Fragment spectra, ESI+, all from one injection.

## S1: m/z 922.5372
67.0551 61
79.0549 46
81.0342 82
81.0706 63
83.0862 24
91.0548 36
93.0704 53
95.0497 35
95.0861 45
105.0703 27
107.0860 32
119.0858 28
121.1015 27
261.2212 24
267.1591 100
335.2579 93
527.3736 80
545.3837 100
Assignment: Small ions: 121.1015 C9H13+, 119.0858 C9H11+, 107.0860 C8H11+, 105.0703 C8H9+, 95.0861 C7H11+, 95.0497 C6H7O+, 93.0704 C7H9+, 91.0548 C7H7+. No confident formula. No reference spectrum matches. Energy setting: 27.5.

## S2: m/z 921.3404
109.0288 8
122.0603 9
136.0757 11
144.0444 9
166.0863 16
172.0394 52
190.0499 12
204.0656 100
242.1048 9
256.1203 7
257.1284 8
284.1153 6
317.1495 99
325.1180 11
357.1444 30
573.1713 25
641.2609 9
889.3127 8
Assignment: Small ions: 136.0757 C8H10NO+, 122.0603 C7H8NO+, 109.0288 C6H5O2+. No confident formula. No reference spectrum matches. Energy setting: 27.5.

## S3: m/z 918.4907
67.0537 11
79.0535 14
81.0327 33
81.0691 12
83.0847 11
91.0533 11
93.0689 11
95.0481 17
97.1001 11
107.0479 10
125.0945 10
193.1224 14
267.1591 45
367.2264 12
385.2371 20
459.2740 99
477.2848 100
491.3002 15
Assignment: Small ions: 67.0537 C5H7+. No confident formula. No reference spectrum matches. Energy setting: 27.5.

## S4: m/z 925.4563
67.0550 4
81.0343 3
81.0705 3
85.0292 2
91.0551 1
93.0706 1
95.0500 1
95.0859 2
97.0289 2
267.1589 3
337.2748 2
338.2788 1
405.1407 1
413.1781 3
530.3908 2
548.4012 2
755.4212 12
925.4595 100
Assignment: Small ions: 97.0289 C5H5O2+, 95.0859 C7H11+, 81.0705 C6H9+. No confident formula. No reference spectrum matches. Energy setting: 27.5.

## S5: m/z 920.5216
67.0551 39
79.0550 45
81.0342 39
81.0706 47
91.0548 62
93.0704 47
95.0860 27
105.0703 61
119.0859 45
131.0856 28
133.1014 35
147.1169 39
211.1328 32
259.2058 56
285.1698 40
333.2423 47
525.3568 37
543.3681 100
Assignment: Main product ions: 543.3681 C33H51O6+, 333.2423 C21H33O3+, 259.2058 C18H27O+, 105.0703 C8H9+, 93.0704 C7H9+, 91.0548 C7H7+. Ion C45H78NO18+, likely [M+NH4]+ of C45H74O18; structure open. Confidence 0.81. Energy setting: 27.5.

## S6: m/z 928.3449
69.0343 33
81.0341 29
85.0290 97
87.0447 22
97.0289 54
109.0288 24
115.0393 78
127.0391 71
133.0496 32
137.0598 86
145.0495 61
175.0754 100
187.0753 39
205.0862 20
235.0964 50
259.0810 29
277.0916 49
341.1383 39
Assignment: Ion C42H58NO22+, likely [M+NH4]+ of C42H54O22; structure open. Confidence 0.75. Energy setting: 27.5.

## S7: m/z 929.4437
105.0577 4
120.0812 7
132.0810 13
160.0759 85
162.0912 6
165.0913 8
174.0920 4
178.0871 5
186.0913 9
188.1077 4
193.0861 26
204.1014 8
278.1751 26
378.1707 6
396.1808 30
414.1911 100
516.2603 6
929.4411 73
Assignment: Small ions: 165.0913 C10H13O2+, 132.0810 C9H10N+, 120.0812 C8H10N+. No confident formula. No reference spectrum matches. Energy setting: 27.5.

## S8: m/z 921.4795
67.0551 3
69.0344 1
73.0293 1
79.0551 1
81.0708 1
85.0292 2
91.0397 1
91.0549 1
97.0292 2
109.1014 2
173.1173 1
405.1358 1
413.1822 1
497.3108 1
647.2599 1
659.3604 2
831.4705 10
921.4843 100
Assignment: Small ions: 173.1173 C9H17O3+, 109.1014 C8H13+. No confident formula. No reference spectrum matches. Energy setting: 27.5.

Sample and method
Species named by the depositors: Stemona japonica
Acquired on: Q Exactive
Data set: Reference metabolome of Stemona japonica, several tissues, redundant spectra removed
